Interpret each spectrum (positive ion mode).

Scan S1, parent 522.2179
strong (>30%): 161.0597 [C10H9O2+] 193.0857 [C11H13O3+]
medium (5-30%): 73.0286 [C3H5O2+] 85.0286 [C4H5O2+] 97.0284 [C5H5O2+] 105.0700 [C8H9+] 115.0390 [C5H7O3+] 127.0391 [C6H7O3+] 131.0493 [C9H7O+] 133.0649 [C9H9O+] 140.0683 162.0635 163.0754 [C10H11O2+] 194.0897
weak (<5%): 57.0341 69.0339 141.0717 145.0498 180.0870 211.0973
Result: [M+NH4]+ of C22H32O13; a weak lead is COc1cc(C=CCO)cc(OC)c1OC1OC(CO)C(O)C(O)C1OC1OCC(O)(CO)C1O or something close to it. Confidence 0.52. RT 1.8 min.
Structure candidates for C22H32O13 [M+NH4]+, most likely first: 0.28 Tinosinen, COc1cc(C=CCO)cc(OC)c1OC1OC(CO)C(O)C(OC2OCC(O)(CO)C2O)C1O; 0.19 COc1cc(C=CCO)cc(OC)c1OC1OC(CO)C(O)C(O)C1OC1OCC(O)(CO)C1O; 0.05 COc1cc(C=CCO)cc(OC2OC(CO)C(O)C(O)C2OC2OCC(O)(CO)C2O)c1OC; 0.05 COc1cc(C=CCO)cc(OC)c1OC1OCC(O)(COC2OC(CO)C(O)C(O)C2O)C1O; 0.05 COc1cc(C=CCO)cc(OC)c1OC1OC(COC2OCC(O)(CO)C2O)C(O)C(O)C1O; 0.38 something else

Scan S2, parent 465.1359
strong (>30%): 465.1373 [C20H26NaO11+ precursor]
medium (5-30%): 85.0287 [C4H5O2+] 91.0544 [C7H7+] 97.0285 [C5H5O2+] 140.0681 151.0385 [C8H7O3+] 161.0603 [C10H9O2+] 181.0496 [C9H9O4+] 185.0419 [C6H10NaO5+] 193.0506 209.0786 [C9H14NaO4+] 237.0410 303.0822 [C14H16NaO6+]
weak (<5%): 50.9404 71.0492 [C4H7O+] 73.0287 [C3H5O2+] 84.8886 105.0335 [C7H5O+] 107.0495 [C7H7O+] 115.0394 [C5H7O3+] 127.0390 [C6H7O3+] 137.0596 141.9133 156.1387 187.1085 [C11H16NaO+] 205.0478 [C9H10NaO4+] 251.1262 [C12H20NaO4+] 267.1220 [C14H19O5+] 269.0650 [C12H13O7+] 415.9389 423.7314
Result: Best ion formula, uncertain: C20H26NaO11+. Confidence 0.81. RT 1.8 min.

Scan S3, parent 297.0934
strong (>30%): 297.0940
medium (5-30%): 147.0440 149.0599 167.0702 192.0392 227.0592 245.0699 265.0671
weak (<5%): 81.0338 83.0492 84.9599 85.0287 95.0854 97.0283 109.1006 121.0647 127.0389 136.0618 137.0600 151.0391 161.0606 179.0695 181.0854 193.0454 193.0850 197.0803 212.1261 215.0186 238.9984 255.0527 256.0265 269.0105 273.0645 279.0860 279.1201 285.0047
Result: Losses from the precursor: CH4O to 265.0671. Fragments with one fitting formula: 109.1006 C8H13+, 95.0854 C7H11+, 85.0287 C4H5O2+, 83.0492 C5H7O+, 81.0338 C5H5O+. No formula scored well. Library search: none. RT 1.8 min.

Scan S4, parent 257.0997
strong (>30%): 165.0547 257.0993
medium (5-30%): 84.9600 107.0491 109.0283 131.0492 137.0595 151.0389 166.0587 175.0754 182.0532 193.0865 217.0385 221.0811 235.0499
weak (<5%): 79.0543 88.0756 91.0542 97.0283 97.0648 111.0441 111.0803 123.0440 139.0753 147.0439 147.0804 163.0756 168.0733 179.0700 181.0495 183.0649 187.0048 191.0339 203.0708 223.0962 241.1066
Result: Best ion formula, uncertain: C16H17OS+. This spectrum alone may not be enough to confirm it. Some main peaks are unassigned, so the spectrum may be mixed. RT 1.7 min.

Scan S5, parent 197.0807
strong (>30%): 73.0287 [C3H5O2+] 125.0597 [C7H9O2+] 151.0390 [C8H7O3+] 179.0702 [C10H11O3+]
medium (5-30%): 137.0596 152.0423 197.0807 [C10H13O4+ precursor]
weak (<5%): 55.0184 109.0648 126.0629 149.0599 151.0745 [C9H11O2+] 180.0737
Result: Tentatively beta-Hydroxypropiovanillone, COc1cc(C(=O)CCO)ccc1O (C10H12O4, [M+H]+). Confidence 0.57. RT 1.7 min.
Structure candidates for C10H12O4 [M+H]+, most likely first: 0.57 beta-Hydroxypropiovanillone, COc1cc(C(=O)CCO)ccc1O; 0.03 3-hydroxy-1-(3-hydroxy-4-methoxyphenyl)propan-1-one, COc1ccc(C(=O)CCO)cc1O; 0.40 something else

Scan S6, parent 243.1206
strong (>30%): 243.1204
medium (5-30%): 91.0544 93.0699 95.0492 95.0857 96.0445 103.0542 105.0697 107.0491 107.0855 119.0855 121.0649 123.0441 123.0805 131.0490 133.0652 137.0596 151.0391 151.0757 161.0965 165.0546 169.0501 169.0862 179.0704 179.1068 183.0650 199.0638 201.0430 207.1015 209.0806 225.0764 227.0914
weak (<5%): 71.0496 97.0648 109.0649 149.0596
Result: Best ion formula, uncertain: C10H20NaO5+. Another ion of the same compound would help confirm this. RT 1.8 min.

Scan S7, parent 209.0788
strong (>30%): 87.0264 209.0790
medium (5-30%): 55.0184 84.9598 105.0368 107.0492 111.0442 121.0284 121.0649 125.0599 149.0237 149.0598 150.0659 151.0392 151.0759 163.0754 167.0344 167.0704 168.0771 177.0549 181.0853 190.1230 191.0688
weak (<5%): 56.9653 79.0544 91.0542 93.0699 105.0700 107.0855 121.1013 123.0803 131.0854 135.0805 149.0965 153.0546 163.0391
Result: Losses from the precursor: H2O to 191.0688, CO to 181.0853. Fragments with one fitting formula: 131.0854 C10H11+, 125.0599 C7H9O2+, 111.0442 C6H7O2+, 107.0855 C8H11+, 93.0699 C7H9+, 79.0544 C6H7+, 55.0184 C3H3O+. No formula scored well. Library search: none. RT 1.8 min.

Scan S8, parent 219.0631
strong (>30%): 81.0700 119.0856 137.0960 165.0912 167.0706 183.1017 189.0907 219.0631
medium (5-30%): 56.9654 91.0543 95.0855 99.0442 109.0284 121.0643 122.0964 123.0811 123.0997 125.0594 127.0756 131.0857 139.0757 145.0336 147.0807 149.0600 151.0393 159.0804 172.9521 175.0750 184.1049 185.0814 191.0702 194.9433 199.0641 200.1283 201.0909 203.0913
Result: Ion formula C10H12NaO4+; adduct and structure open. Another ion of the same compound would help confirm this. RT 1.8 min.

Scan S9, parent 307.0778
strong (>30%): 185.0420 [C6H10NaO5+] 307.0782 [C13H16NaO7+ precursor]
medium (5-30%): 85.0286 [C4H5O2+] 145.0262 [C7H6NaO2+]
weak (<5%): 55.0186 57.0339 67.0547 69.0339 71.0496 [C4H7O+] 81.0699 93.0699 97.0282 [C5H5O2+] 97.0647 99.0440 105.0701 107.0855 109.0643 111.0440 [C6H7O2+] 111.0806 [C7H11O+] 115.0391 [C5H7O3+] 121.0644 123.0805 [C8H11O+] 127.0388 [C6H7O3+] 133.0648 137.0604 139.0758 [C8H11O2+] 147.0443 151.0750 153.0554 169.0860 [C9H13O3+] 186.0457 193.0857 [C11H13O3+] 223.0256 225.1495 235.0956 255.0813
Result: [M+Na]+ of C13H16O7; a weak lead is Helicid, O=Cc1ccc(OC2OC(CO)C(O)C(O)C2O)cc1 or something close to it. Confidence 0.55. RT 1.8 min.
Structure candidates for C13H16O7 [M+Na]+, most likely first: 0.29 Benzoyl-beta-D-glucoside, O=C(OC1OC(CO)C(O)C(O)C1O)c1ccccc1; 0.15 Helicin, O=Cc1ccccc1OC1OC(CO)C(O)C(O)C1O; 0.04 Helicid, O=Cc1ccc(OC2OC(CO)C(O)C(O)C2O)cc1; 0.03 OCC1OC2Oc3ccccc3C(O)OC2C(O)C1O; 0.49 something else

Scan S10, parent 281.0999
strong (>30%): 281.0994 [C12H18NaO6+ precursor]
medium (5-30%): 241.0157
weak (<5%): 56.9652 69.0339 [C4H5O+] 71.0494 [C4H7O+] 84.9597 85.0283 [C4H5O2+] 107.0494 [C7H7O+] 127.0388 [C6H7O3+] 131.0854 [C10H11+] 137.0602 147.0448 [C9H7O2+] 151.0390 [C8H7O3+] 159.0807 [C11H11O+] 161.0601 [C10H9O2+] 165.0905 [C10H13O2+] 174.9690 175.0749 [C11H11O2+] 179.0701 [C10H11O3+] 181.0497 [C9H9O4+] 187.0752 [C12H11O2+] 189.0544 [C11H9O3+] 191.0697 [C11H11O3+] 213.0208 217.0869 221.0803 [C12H13O4+] 233.0808 235.0608 235.0953 [C11H16NaO4+] 239.0003 241.0396 257.0104 259.0255 259.0494 263.0912 263.1268
Result: Ion formula C12H18NaO6+; adduct and structure open. Another ion of the same compound would help confirm this. Confidence 0.93. RT 1.8 min.

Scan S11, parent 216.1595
strong (>30%): 122.0965 [C8H12N+] 181.0860
medium (5-30%): 56.9653 67.0547 [C5H7+] 69.0338 [C4H5O+] 69.0702 [C5H9+] 79.0545 [C6H7+] 80.0497 [C5H6N+] 81.0700 [C6H9+] 84.9599 85.0285 [C4H5O2+] 91.0543 [C7H7+] 93.0700 [C7H9+] 95.0491 [C6H7O+] 95.0857 [C7H11+] 97.0285 [C5H5O2+] 97.0650 [C6H9O+] 105.0698 [C8H9+] 107.0856 [C8H11+] 111.0805 [C7H11O+] 117.0699 [C9H9+] 121.0648 [C8H9O+] 123.0800 [C8H11O+] 133.1012 [C10H13+] 135.0804 [C9H11O+] 137.0964 [C9H13O+] 139.0753 [C8H11O2+] 143.0706 [C7H11O3+] 149.0595 153.0907 [C9H13O2+] 154.1225 [C9H16NO+] 163.0755 167.0704 172.1330 [C9H18NO2+] 187.0757 199.0957
Result: Likely formula C11H21NO3 ([M+H]+, ion C11H22NO3+). Confidence 0.71. RT 1.8 min.

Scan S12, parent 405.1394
strong (>30%): 125.0233 [C6H5O3+] 151.0390 [C8H7O3+] 211.0601 [C10H11O5+] 229.0707 [C10H13O6+]
medium (5-30%): 85.0285 [C4H5O2+] 95.0491 [C6H7O+] 97.0284 [C5H5O2+] 123.0439 [C7H7O2+] 137.0596 139.0390 [C7H7O3+] 165.0547 [C9H9O3+] 167.0339 [C8H7O4+] 169.0495 [C8H9O4+] 193.0493 [C10H9O4+] 212.0634 230.0744 243.0861 [C11H15O6+]
weak (<5%): 69.0338 126.0267 127.0389 141.0181 141.0547 [C7H9O3+] 152.0424 155.0705 161.0595 166.0577 183.0656 193.0856 225.0758
Result: [M+H]+ of C17H24O11; a weak lead is Kingiside, COC(=O)C1=COC(OC2OC(CO)C(O)C(O)C2O)C2C(C)OC(=O)CC12 or something close to it. Class: Organooxygen compounds. Confidence 0.70. RT 1.7 min.
Structure candidates for C17H24O11 [M+H]+, most likely first: 0.70 Kingiside, COC(=O)C1=COC(OC2OC(CO)C(O)C(O)C2O)C2C(C)OC(=O)CC12; 0.06 COC(=O)C1=COC(OC2OC(CO)C(O)C(O)C2O)C(C2CO2)C1CC=O; 0.24 something else

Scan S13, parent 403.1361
strong (>30%): 207.0652 [C11H11O4+] 403.1374 [C19H24NaO8+ precursor]
medium (5-30%): 115.0391 [C5H7O3+] 140.0686 151.0385 [C8H7O3+] 161.0594 [C10H9O2+] 165.0552 [C9H9O3+] 167.0338 [C8H7O4+] 167.0705 [C9H11O3+] 175.0392 [C10H7O3+] 177.0548 [C10H9O3+] 205.0466 [C9H10NaO4+] 225.0769 [C11H13O5+] 236.0654 [C10H13NaO5+•] 362.3212
weak (<5%): 197.0240
Result: Best ion formula, uncertain: C19H24NaO8+. A better scan would help confirm this. Confidence 0.78. RT 1.8 min.

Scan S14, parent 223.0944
strong (>30%): 93.0700 [C7H9+] 123.0804 [C8H11O+] 149.0234 151.0754 [C9H11O2+] 165.0546 169.0857 [C9H13O3+] 181.0496 187.0965 [C9H15O4+] 223.0944 [C10H16NaO4+ precursor]
medium (5-30%): 58.0656 79.0544 [C6H7+] 81.0701 [C6H9+] 91.0540 [C7H7+] 95.0856 [C7H11+] 105.0699 [C8H9+] 107.0492 [C7H7O+] 111.0440 [C6H7O2+] 119.0493 [C8H7O+] 121.0283 [C7H5O2+] 121.0648 [C8H9O+] 135.0439 [C8H7O2+] 141.0908 [C8H13O2+] 149.0600 [C9H9O2+] 152.0793 153.0545 [C8H9O3+] 155.9748 159.0806 163.0385 163.0761 [C10H11O2+] 167.0337 178.0500 178.1225 191.0340 201.0431 205.0855 206.1177
Result: Likely formula C10H16O4 ([M+Na]+, ion C10H16NaO4+). A better scan would help confirm this. Confidence 0.71. RT 1.8 min.
Structure candidates for C10H16O4 [M+Na]+, most likely first: 0.26 Camphoric acid, CC1(C(=O)O)CCC(C(=O)O)C1(C)C; 0.74 something else

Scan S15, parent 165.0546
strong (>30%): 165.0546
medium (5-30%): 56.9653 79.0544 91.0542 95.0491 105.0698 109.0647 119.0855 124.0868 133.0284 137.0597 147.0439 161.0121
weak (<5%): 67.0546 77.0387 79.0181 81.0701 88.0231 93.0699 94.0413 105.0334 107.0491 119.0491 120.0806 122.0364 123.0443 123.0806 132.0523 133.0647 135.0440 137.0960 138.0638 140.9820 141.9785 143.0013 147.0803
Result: Losses from the precursor: H2O to 147.0439, CH4O to 133.0284, C2H2O3 to 91.0542, C3H2O3 to 79.0544. Fragments with one fitting formula: 123.0443 C7H7O2+, 105.0698 C8H9+, 93.0699 C7H9+, 91.0542 C7H7+, 79.0544 C6H7+, 79.0181 C5H3O+, 77.0387 C6H5+, 67.0546 C5H7+. Commonly read as 91.0542 (benzyl or tropylium), though other structures fit. No formula scored well. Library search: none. RT 1.7 min.

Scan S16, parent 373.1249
strong (>30%): 373.1241 [C18H22NaO7+ precursor]
medium (5-30%): 69.0338 [C4H5O+] 85.0285 [C4H5O2+] 89.0601 [C4H9O2+] 95.0492 [C6H7O+] 103.0391 [C4H7O3+] 113.0595 [C6H9O2+] 115.0390 [C5H7O3+] 118.0862 137.0605 140.0684 149.0596 [C9H9O2+] 151.0388 [C8H7O3+] 155.0704 [C8H11O3+] 161.0594 [C10H9O2+] 163.0755 [C10H11O2+] 165.0545 [C9H9O3+] 169.0129 [C7H5O5+] 219.0624 [C10H12NaO4+] 257.1205
weak (<5%): 79.0543 [C6H7+] 91.0792 97.0283 [C5H5O2+] 166.0588 207.0651 [C11H11O4+] 212.0453 [C11H9NaO3+•] 247.9733 249.7437 274.1274 340.6620
Result: Best ion formula, uncertain: C18H22NaO7+. Another ion of the same compound would help confirm this. Confidence 0.58. RT 1.8 min.

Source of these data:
Organism: Mus musculus
Acquired on: Q Exactive
Preparation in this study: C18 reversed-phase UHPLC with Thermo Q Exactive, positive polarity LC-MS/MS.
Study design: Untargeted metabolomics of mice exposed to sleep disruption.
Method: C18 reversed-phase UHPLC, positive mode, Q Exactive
Treatment: sleep disruption (group not specified)
Strain: C57BL/6N
Study: ONR MouseStudy
